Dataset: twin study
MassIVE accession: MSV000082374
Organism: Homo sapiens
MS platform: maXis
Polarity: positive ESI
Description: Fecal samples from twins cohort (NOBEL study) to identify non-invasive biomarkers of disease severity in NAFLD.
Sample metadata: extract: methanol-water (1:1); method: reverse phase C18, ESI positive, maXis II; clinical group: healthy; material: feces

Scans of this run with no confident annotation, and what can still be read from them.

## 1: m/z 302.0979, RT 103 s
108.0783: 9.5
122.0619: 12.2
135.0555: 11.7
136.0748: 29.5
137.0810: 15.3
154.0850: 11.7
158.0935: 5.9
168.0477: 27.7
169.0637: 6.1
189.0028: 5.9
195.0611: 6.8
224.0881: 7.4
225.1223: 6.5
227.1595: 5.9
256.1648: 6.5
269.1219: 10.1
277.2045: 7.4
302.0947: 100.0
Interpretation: No formula scored well. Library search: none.

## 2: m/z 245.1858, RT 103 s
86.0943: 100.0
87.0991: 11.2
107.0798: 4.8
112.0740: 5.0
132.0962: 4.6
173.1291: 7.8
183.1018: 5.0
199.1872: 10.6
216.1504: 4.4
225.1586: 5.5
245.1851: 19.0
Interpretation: Ion formula C12H25N2O3+; adduct and structure open. This scan alone may not settle the call. Much of the strong signal is not assigned to this ion.

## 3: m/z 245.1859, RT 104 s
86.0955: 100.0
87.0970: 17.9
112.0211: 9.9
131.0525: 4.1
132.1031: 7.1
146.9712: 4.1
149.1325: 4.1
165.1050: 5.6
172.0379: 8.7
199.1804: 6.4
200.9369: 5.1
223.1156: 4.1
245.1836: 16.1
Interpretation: Ion C12H25N2O3+, likely [M+H]+ of C12H24N2O3; structure open. Likely class: Carboxylic acids and derivatives. This scan alone may not settle the call.
Annotated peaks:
- m/z 245.1836 C12H25N2O3+ precursor
- m/z 86.0955 C5H12N+
Possible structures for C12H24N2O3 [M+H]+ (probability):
- H-Leu-Ile-OH, CCC(C)C(NC(=O)C(N)CC(C)C)C(=O)O: 0.06
- Leucylleucine, CC(C)CC(N)C(=O)NC(CC(C)C)C(=O)O: 0.04
- other: 0.90

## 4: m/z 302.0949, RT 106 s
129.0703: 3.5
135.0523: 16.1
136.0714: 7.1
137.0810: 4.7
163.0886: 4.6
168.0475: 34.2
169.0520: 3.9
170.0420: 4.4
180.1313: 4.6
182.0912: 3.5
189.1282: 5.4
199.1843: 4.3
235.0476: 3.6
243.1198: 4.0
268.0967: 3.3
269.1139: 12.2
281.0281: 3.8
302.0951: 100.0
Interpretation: Ion formula probably C15H16N3O2S+.

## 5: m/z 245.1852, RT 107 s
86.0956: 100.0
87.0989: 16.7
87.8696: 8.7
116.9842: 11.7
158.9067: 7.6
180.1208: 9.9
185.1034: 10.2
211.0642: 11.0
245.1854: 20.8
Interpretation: [M+H]+ of C12H24N2O3; a weak lead is Leucylleucine, CC(C)CC(N)C(=O)NC(CC(C)C)C(=O)O or something close to it. Likely class: Carboxylic acids and derivatives.
Annotated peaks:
- m/z 245.1854 C12H25N2O3+ precursor
- m/z 86.0956 C5H12N+
Possible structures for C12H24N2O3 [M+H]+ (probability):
- Leucylleucine, CC(C)CC(N)C(=O)NC(CC(C)C)C(=O)O: 0.29
- H-Leu-Ile-OH, CCC(C)C(NC(=O)C(N)CC(C)C)C(=O)O: 0.04
- other: 0.67

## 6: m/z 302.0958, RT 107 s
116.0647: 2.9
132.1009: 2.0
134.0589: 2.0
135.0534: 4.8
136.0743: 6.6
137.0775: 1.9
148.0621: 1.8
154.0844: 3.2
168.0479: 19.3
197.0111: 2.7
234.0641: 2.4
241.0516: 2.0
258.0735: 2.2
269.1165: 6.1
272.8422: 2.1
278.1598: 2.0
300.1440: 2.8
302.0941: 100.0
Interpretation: Ion formula probably C15H16N3O2S+.

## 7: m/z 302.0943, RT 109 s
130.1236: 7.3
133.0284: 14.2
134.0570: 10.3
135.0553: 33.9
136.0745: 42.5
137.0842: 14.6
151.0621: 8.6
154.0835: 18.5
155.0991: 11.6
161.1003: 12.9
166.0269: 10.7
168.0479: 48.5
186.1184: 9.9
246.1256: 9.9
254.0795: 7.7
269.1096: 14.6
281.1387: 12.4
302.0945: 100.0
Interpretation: Ion formula C15H16N3O2S+; adduct and structure open. This scan alone may not settle the call.

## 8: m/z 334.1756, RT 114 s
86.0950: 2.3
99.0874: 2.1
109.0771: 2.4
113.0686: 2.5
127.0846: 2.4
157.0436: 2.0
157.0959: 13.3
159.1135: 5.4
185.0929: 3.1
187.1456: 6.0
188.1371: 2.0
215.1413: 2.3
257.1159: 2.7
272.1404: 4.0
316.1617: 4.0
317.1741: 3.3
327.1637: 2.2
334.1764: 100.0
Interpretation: Fragments with one fitting formula: 86.0950 C5H12N+. No formula scored well. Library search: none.

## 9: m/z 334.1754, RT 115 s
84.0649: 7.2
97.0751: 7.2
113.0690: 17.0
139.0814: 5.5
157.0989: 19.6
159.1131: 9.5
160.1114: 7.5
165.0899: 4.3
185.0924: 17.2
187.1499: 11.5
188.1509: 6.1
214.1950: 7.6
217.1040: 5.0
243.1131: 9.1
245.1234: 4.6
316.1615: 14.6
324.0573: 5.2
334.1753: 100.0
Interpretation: Fragments with one fitting formula: 160.1114 C11H14N+, 97.0751 C5H9N2+. No formula scored well. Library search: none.

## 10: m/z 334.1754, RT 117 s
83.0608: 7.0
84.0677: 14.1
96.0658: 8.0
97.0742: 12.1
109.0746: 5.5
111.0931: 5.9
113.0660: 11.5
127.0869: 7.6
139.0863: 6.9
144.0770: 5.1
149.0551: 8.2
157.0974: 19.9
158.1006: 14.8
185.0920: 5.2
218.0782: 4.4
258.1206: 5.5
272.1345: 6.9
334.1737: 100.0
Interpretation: Fragments with one fitting formula: 139.0863 C7H11N2O+, 109.0746 C6H9N2+. No formula scored well. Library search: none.

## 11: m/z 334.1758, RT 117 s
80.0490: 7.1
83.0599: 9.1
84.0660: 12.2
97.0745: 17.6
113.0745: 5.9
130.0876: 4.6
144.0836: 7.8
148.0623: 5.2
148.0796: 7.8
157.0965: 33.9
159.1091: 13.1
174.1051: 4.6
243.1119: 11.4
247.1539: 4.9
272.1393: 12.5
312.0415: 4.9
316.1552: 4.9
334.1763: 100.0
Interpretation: Mass differences fit C3H9NO2 to 243.1119. Fragments with one fitting formula: 97.0745 C5H9N2+, 83.0599 C4H7N2+, 80.0490 C5H6N+. No formula scored well. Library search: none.

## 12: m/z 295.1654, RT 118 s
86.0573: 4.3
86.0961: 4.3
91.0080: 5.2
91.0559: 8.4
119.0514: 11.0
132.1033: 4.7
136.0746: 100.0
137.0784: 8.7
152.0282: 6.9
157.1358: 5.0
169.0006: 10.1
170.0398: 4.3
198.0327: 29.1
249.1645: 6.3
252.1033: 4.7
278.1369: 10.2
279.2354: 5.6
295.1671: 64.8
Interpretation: Mass differences fit NH3 to 278.1369. Candidate ion formulas, none certain: C15H23N2O4+ (26% of fragment height). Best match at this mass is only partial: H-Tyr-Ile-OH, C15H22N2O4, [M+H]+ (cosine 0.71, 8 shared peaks).

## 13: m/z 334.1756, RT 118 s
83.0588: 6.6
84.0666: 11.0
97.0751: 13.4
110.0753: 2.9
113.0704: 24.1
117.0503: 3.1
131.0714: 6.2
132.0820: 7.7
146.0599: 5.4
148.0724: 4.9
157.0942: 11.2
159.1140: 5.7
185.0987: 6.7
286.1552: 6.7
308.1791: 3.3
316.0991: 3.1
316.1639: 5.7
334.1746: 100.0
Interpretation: Ion formula probably C17H24N3O4+.
Annotated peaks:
- m/z 334.1746 C17H24N3O4+ precursor
- m/z 316.1639 C17H22N3O3+
- m/z 146.0599 C9H8NO+
- m/z 131.0714 C9H9N+•
- m/z 113.0704 C5H9N2O+
- m/z 97.0751 C5H9N2+
- m/z 83.0588 C4H7N2+

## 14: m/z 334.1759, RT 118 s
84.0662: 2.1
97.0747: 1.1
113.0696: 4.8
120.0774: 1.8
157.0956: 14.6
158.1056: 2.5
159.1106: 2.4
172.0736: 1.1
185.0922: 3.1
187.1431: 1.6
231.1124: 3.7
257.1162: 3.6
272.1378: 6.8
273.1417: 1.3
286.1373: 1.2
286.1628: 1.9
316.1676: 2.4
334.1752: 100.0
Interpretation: Ion formula probably C17H24N3O4+.
Annotated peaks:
- m/z 334.1752 C17H24N3O4+ precursor
- m/z 272.1378 C15H18N3O2+
- m/z 257.1162 C16H17O3+
- m/z 231.1124 C13H15N2O2+
- m/z 187.1431 C9H19N2O2+
- m/z 185.0922 C11H11N3+•
- m/z 172.0736 C11H10NO+
- m/z 159.1106 C7H15N2O2+
- m/z 157.0956 C7H13N2O2+
- m/z 113.0696 C5H9N2O+
- m/z 97.0747 C5H9N2+
Possible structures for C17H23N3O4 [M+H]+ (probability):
- CCOC(=O)CN1CCNC(=O)C1CC(=O)Nc1ccccc1C: 0.13
- CCOC(=O)N1CCN(C(=O)NC=Cc2ccccc2OC)CC1: 0.05
- CCOC(=O)N1CCN(C(=O)NC=Cc2ccc(OC)cc2)CC1: 0.05
- CCOC(=O)N1CCN(C(=O)NC=Cc2cccc(OC)c2)CC1: 0.04
- other: 0.73

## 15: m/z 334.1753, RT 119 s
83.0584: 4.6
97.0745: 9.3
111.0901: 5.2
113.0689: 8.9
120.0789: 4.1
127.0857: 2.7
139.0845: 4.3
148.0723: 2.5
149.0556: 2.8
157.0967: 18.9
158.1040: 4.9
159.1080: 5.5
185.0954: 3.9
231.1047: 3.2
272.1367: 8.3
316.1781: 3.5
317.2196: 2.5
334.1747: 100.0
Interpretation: Ion formula probably C17H24N3O4+.
Annotated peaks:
- m/z 334.1747 C17H24N3O4+ precursor
- m/z 272.1367 C15H18N3O2+
- m/z 185.0954 C13H13O+
- m/z 157.0967 C7H13N2O2+
- m/z 127.0857 C6H11N2O+
- m/z 120.0789 C8H10N+
- m/z 111.0901 C6H11N2+
- m/z 97.0745 C5H9N2+

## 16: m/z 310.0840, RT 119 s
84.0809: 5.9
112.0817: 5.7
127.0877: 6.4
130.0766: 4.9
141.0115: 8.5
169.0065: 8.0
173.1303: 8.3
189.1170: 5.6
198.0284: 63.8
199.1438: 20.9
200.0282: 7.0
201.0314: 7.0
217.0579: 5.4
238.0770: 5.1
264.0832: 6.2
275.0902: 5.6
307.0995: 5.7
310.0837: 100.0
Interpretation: Ion C15H17ClNO4+, likely [M+H]+ of C15H16ClNO4; structure open. Likely class: Carboxylic acids and derivatives. This scan alone may not settle the call.
Annotated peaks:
- m/z 310.0837 C15H17ClNO4+ precursor
- m/z 201.0314 C12H8ClN+•
- m/z 173.1303 C13H17+
- m/z 84.0809 C5H10N+
Possible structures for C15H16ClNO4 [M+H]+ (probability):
- O=C(O)CC1=CCCN(C(C(=O)O)c2ccccc2Cl)C1 (in silico): 0.10
- O=C(O)CC1=CCN(C(C(=O)O)c2ccccc2Cl)CC1 (in silico): 0.03
- other: 0.87

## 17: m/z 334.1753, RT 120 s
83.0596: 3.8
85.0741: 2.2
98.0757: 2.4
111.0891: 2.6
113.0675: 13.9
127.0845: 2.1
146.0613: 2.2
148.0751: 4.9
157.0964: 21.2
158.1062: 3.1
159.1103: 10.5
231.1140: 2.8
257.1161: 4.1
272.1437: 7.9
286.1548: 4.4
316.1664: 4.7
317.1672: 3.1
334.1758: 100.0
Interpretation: Ion formula probably C17H24N3O4+.

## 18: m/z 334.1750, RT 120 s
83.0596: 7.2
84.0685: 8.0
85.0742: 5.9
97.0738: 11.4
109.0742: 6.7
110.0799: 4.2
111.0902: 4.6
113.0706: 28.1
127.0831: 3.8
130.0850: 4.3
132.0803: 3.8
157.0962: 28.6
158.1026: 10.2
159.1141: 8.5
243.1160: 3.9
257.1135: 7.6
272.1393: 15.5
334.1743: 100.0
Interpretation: Ion formula probably C17H24N3O4+.
Annotated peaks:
- m/z 334.1743 C17H24N3O4+ precursor
- m/z 257.1135 C14H15N3O2+•
- m/z 157.0962 C7H13N2O2+
- m/z 132.0803 C9H10N+
- m/z 130.0850 C6H12NO2+
- m/z 113.0706 C5H9N2O+
- m/z 111.0902 C6H11N2+
- m/z 109.0742 C6H9N2+
- m/z 83.0596 C4H7N2+

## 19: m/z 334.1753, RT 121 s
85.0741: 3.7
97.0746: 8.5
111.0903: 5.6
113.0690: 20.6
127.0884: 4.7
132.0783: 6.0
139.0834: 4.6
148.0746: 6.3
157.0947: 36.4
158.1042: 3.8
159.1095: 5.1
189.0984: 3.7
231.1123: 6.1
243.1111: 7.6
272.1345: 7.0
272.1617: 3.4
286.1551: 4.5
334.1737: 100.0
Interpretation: Mass differences fit C3H9NO2 to 243.1111. Fragments with one fitting formula: 111.0903 C6H11N2+, 97.0746 C5H9N2+. No formula scored well. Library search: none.

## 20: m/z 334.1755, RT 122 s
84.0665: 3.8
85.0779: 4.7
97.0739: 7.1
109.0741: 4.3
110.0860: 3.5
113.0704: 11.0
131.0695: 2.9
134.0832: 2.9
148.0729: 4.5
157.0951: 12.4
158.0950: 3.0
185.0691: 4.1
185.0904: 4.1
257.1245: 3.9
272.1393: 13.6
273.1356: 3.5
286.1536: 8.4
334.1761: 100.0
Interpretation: Candidate ion formulas, none certain: C17H24N3O4+ (71% of fragment height). If right, neutral C17H23N3O4, [M+H]+. Assuming C17H24N3O4+: fragment formulas: 286.1536 C16H20N3O2+, 185.0904 C8H13N2O3+, 185.0691 C11H9N2O+, 158.0950 C11H12N+, 157.0951 C7H13N2O2+, 131.0695 C6H11O3+, 113.0704 C5H9N2O+. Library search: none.

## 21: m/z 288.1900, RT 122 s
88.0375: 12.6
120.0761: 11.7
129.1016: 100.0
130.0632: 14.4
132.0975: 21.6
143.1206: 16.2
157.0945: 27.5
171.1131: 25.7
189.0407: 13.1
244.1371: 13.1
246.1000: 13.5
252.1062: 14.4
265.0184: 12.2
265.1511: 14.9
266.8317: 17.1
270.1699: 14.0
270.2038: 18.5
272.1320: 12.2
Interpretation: Ion formula probably C13H26N3O4+. This scan alone may not settle the call.

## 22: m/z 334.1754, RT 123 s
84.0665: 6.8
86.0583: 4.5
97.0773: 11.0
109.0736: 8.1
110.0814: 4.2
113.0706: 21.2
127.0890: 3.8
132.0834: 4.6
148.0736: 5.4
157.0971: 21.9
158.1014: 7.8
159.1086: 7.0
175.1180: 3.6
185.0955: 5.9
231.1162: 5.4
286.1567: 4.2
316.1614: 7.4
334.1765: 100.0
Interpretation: Fragments with one fitting formula: 113.0706 C5H9N2O+. No formula scored well. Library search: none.

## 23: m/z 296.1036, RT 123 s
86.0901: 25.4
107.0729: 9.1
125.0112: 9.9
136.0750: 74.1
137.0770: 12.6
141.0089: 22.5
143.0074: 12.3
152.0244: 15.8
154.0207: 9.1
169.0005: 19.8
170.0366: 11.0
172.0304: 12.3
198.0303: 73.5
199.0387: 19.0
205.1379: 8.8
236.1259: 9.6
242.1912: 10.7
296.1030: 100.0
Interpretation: Fragments with one fitting formula: 136.0750 C8H10NO+. No formula scored well. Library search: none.

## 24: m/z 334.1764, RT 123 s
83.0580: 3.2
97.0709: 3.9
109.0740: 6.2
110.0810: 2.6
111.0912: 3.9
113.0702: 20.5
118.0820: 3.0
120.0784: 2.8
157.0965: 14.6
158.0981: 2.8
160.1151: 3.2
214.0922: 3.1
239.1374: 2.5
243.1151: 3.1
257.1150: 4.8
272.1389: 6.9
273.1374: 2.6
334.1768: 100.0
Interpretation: Fragments with one fitting formula: 113.0702 C5H9N2O+, 111.0912 C6H11N2+. Candidate ion formulas, none certain: C17H24N3O4+ (49% of fragment height). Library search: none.

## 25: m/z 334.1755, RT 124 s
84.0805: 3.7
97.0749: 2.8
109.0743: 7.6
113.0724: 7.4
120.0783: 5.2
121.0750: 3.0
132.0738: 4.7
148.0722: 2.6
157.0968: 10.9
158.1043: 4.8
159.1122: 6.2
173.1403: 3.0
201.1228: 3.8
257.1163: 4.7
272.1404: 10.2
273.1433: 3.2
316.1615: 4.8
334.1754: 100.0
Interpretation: Ion formula probably C17H24N3O4+. Another ion of the same compound would help confirm this.
Annotated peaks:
- m/z 334.1754 C17H24N3O4+ precursor
- m/z 316.1615 C17H22N3O3+
- m/z 257.1163 C16H17O3+
- m/z 201.1228 C9H17N2O3+
- m/z 159.1122 C7H15N2O2+
- m/z 157.0968 C7H13N2O2+
- m/z 121.0750 C7H9N2+
- m/z 109.0743 C6H9N2+
- m/z 97.0749 C5H9N2+
- m/z 84.0805 C5H10N+
